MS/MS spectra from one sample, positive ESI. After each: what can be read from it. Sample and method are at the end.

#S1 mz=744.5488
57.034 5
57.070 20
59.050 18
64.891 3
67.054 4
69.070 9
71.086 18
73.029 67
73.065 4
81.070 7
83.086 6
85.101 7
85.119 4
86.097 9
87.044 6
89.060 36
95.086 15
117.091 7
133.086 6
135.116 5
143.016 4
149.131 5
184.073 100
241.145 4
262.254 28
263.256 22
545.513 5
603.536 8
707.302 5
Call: Fragments with one fitting formula: 95.086 C7H11+, 89.060 C4H9O2+, 87.044 C4H7O2+, 86.097 C5H12N+, 85.101 C6H13+, 83.086 C6H11+, 81.070 C6H9+, 73.029 C3H5O2+, 71.086 C5H11+, 69.070 C5H9+, 59.050 C3H7O+, 57.070 C4H9+. RT = 5.2 min

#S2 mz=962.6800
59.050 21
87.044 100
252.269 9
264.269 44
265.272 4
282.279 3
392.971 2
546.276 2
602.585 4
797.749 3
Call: Fragments with one fitting formula: 87.044 C4H7O2+, 59.050 C3H7O+. RT = 5.1 min

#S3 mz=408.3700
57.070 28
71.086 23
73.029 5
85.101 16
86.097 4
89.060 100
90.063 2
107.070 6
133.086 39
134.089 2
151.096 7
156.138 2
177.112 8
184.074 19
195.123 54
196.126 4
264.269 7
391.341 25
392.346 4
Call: Tentatively 2-[2-[2-(2-tetradecoxyethoxy)ethoxy]ethoxy]ethanol, CCCCCCCCCCCCCCOCCOCCOCCOCCO or a related isomer (C22H46O5, [M+NH4]+). Likely class: Organooxygen compounds. RT = 5.1 min.
Annotated peaks: m/z 57.070 C4H9+; m/z 71.086 C5H11+; m/z 73.029 C3H5O2+; m/z 85.101 C6H13+; m/z 107.070 C4H11O3+; m/z 151.096 C6H15O4+; m/z 195.123 C8H19O5+; m/z 391.341 C22H47O5+ (NH3 lost)
Structure candidates for C22H46O5 [M+NH4]+, most likely first: 2-[2-[2-(2-tetradecoxyethoxy)ethoxy]ethoxy]ethanol, CCCCCCCCCCCCCCOCCOCCOCCOCCO, p=0.69; not listed, p=0.31

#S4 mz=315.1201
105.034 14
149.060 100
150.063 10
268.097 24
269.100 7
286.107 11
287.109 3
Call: Not annotated. RT = 5.1 min

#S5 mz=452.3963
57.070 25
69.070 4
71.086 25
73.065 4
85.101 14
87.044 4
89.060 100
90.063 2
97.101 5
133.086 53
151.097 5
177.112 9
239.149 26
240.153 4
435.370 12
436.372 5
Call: Tentatively CCCCCCCCCCCCCCOCCOCCOCCOCCOCCO or a related isomer (C24H50O6, [M+NH4]+). Likely class: Organooxygen compounds. RT = 5.1 min.
Annotated peaks: m/z 57.070 C4H9+; m/z 71.086 C5H11+; m/z 73.065 C4H9O+; m/z 85.101 C6H13+; m/z 97.101 C7H13+; m/z 151.097 C6H15O4+; m/z 239.149 C10H23O6+; m/z 435.370 C24H51O6+ (NH3 lost)
Structure candidates for C24H50O6 [M+NH4]+, most likely first: CCCCCCCCCCCCCCOCCOCCOCCOCCOCCO, p=0.55; not listed, p=0.45

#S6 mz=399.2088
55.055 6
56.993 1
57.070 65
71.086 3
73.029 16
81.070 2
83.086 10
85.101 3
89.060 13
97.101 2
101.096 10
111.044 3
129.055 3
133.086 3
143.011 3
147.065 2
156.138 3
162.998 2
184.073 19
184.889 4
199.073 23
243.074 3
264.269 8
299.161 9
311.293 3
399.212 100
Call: Fragments with one fitting formula: 89.060 C4H9O2+, 83.086 C6H11+, 73.029 C3H5O2+, 71.086 C5H11+, 57.070 C4H9+, 55.055 C4H7+. RT = 5.2 min

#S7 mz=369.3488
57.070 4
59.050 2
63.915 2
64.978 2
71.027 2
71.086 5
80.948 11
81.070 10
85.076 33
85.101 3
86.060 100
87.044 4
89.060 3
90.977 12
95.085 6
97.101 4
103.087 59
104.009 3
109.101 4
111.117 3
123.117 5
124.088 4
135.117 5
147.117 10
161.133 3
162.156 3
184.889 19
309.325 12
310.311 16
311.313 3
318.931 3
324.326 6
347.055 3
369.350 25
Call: Tentative composition C22H45N2O2+. RT = 5.1 min.
Annotated peaks: m/z 71.086 C5H11+; m/z 81.070 C6H9+; m/z 85.076 C4H9N2+; m/z 86.060 C4H8NO+; m/z 87.044 C4H7O2+; m/z 95.085 C7H11+; m/z 103.087 C4H11N2O+; m/z 123.117 C9H15+; m/z 135.117 C10H15+; m/z 147.117 C11H15+; m/z 309.325 C20H41N2+ (C2H4O2 lost); m/z 310.311 C20H40NO+ (C2H5NO lost); m/z 324.326 C21H42NO+ (CH3NO lost); m/z 369.350 C22H45N2O2+ precursor
Structure candidates for C22H44N2O2 [M+H]+, most likely first: CCCCCCCCCCCCCCCCCC(=O)NCCCC(N)=O (in silico), p=0.19; not listed, p=0.81

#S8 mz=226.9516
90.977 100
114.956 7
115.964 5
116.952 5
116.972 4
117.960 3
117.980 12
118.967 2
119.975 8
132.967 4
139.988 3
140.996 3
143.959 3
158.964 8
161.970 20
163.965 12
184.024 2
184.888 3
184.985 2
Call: Reads as inorganic or metal-containing ion. RT = 5.2 min

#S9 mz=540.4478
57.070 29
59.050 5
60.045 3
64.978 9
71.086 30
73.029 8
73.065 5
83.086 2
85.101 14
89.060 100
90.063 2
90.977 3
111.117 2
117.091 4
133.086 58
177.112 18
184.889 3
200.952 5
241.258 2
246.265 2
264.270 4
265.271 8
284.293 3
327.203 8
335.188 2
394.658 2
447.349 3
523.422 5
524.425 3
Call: Tentatively CCCCCCCCCCCCCCOCCOCCOCCOCCOCCOCCOCCO or a related isomer (C28H58O8, [M+NH4]+). Likely class: Organooxygen compounds. RT = 5.1 min.
Annotated peaks: m/z 57.070 C4H9+; m/z 59.050 C3H7O+; m/z 71.086 C5H11+; m/z 73.029 C3H5O2+; m/z 73.065 C4H9O+; m/z 85.101 C6H13+; m/z 117.091 C6H13O2+; m/z 327.203 C14H31O8+; m/z 523.422 C28H59O8+ (NH3 lost)
Structure candidates for C28H58O8 [M+NH4]+, most likely first: CCCCCCCCCCCCCCOCCOCCOCCOCCOCCOCCOCCO, p=0.61; not listed, p=0.39

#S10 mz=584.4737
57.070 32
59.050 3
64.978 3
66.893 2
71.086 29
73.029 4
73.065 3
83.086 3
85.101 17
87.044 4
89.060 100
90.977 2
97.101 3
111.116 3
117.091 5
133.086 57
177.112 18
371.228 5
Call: Tentatively CCCCCCCCCCCCCCOCCOCCOCCOCCOCCOCCOCCOCCO or a related isomer (C30H62O9, [M+NH4]+). RT = 5.1 min.
Annotated peaks: m/z 57.070 C4H9+; m/z 71.086 C5H11+; m/z 73.029 C3H5O2+; m/z 85.101 C6H13+; m/z 89.060 C4H9O2+; m/z 117.091 C6H13O2+; m/z 133.086 C6H13O3+; m/z 177.112 C8H17O4+; m/z 371.228 C16H35O9+
Structure candidates for C30H62O9 [M+NH4]+, most likely first: CCCCCCCCCCCCCCOCCOCCOCCOCCOCCOCCOCCOCCO, p=0.61; not listed, p=0.39

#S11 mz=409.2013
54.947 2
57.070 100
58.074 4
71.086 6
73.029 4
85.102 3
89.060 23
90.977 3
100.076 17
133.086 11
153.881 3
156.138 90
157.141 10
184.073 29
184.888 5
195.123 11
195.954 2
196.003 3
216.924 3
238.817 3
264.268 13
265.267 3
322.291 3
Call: Tentatively S-(dibutylcarbamoyldisulfanyl) N,N-dibutylcarbamothioate, CCCCN(CCCC)C(=O)SSSC(=O)N(CCCC)CCCC (C18H36N2O2S3, [M+H]+). RT = 5.2 min.
Annotated peaks: m/z 57.070 C4H9+; m/z 71.086 C5H11+; m/z 73.029 C3H5O2+; m/z 100.076 C5H10NO+; m/z 156.138 C9H18NO+
Structure candidates for C18H36N2O2S3 [M+H]+, most likely first: S-(dibutylcarbamoyldisulfanyl) N,N-dibutylcarbamothioate, CCCCN(CCCC)C(=O)SSSC(=O)N(CCCC)CCCC, p=0.62; not listed, p=0.38

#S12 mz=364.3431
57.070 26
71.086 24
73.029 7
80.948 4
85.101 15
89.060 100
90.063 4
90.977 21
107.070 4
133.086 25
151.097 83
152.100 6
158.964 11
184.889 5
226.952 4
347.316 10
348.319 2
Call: Tentatively 2-[2-(2-tetradecoxyethoxy)ethoxy]ethanol, CCCCCCCCCCCCCCOCCOCCOCCO or a related isomer (C20H42O4, [M+NH4]+). Likely class: Organooxygen compounds. RT = 5.1 min.
Annotated peaks: m/z 57.070 C4H9+; m/z 71.086 C5H11+; m/z 73.029 C3H5O2+; m/z 85.101 C6H13+; m/z 107.070 C4H11O3+; m/z 151.097 C6H15O4+; m/z 347.316 C20H43O4+ (NH3 lost)
Structure candidates for C20H42O4 [M+NH4]+, most likely first: 2-[2-(2-tetradecoxyethoxy)ethoxy]ethanol, CCCCCCCCCCCCCCOCCOCCOCCO, p=0.58; not listed, p=0.42

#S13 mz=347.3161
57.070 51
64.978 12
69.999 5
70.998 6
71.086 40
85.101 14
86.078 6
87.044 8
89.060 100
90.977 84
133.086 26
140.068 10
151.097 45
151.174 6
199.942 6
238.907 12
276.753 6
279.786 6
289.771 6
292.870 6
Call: Tentatively 2-[2-(2-tetradecoxyethoxy)ethoxy]ethanol, CCCCCCCCCCCCCCOCCOCCOCCO or a related isomer (C20H42O4, [M+H]+). Likely class: Organooxygen compounds. RT = 5.2 min.
Annotated peaks: m/z 57.070 C4H9+; m/z 71.086 C5H11+; m/z 85.101 C6H13+; m/z 87.044 C4H7O2+; m/z 151.097 C6H15O4+
Structure candidates for C20H42O4 [M+H]+, most likely first: 2-[2-(2-tetradecoxyethoxy)ethoxy]ethanol, CCCCCCCCCCCCCCOCCOCCOCCO, p=0.67; not listed, p=0.33

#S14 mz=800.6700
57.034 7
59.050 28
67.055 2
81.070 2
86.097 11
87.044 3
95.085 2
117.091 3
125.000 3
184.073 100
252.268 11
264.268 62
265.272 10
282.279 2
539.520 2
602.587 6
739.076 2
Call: Fragments with one fitting formula: 86.097 C5H12N+, 59.050 C3H7O+, 57.034 C3H5O+. RT = 5.3 min

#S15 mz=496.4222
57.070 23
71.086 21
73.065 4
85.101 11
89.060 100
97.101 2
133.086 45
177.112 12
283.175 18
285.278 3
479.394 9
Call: Tentatively 3,6,9,12,15,18-Hexaoxadotriacontan-1-ol, CCCCCCCCCCCCCCOCCOCCOCCOCCOCCOCCO or a related isomer (C26H54O7, [M+NH4]+). Likely class: Organooxygen compounds. RT = 5.1 min.
Annotated peaks: m/z 57.070 C4H9+; m/z 71.086 C5H11+; m/z 85.101 C6H13+; m/z 283.175 C12H27O7+; m/z 479.394 C26H55O7+ (NH3 lost)
Structure candidates for C26H54O7 [M+NH4]+, most likely first: 3,6,9,12,15,18-Hexaoxadotriacontan-1-ol, CCCCCCCCCCCCCCOCCOCCOCCOCCOCCOCCO, p=0.59; not listed, p=0.41

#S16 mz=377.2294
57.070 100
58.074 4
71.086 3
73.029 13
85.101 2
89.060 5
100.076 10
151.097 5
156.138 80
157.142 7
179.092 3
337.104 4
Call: Tentative composition C22H33O5+. May be an in-source fragment. RT = 5.2 min.
Annotated peaks: m/z 57.070 C4H9+; m/z 73.029 C3H5O2+; m/z 151.097 C6H15O4+

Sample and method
Source: Homo sapiens
Instrument: Q Exactive
Sample: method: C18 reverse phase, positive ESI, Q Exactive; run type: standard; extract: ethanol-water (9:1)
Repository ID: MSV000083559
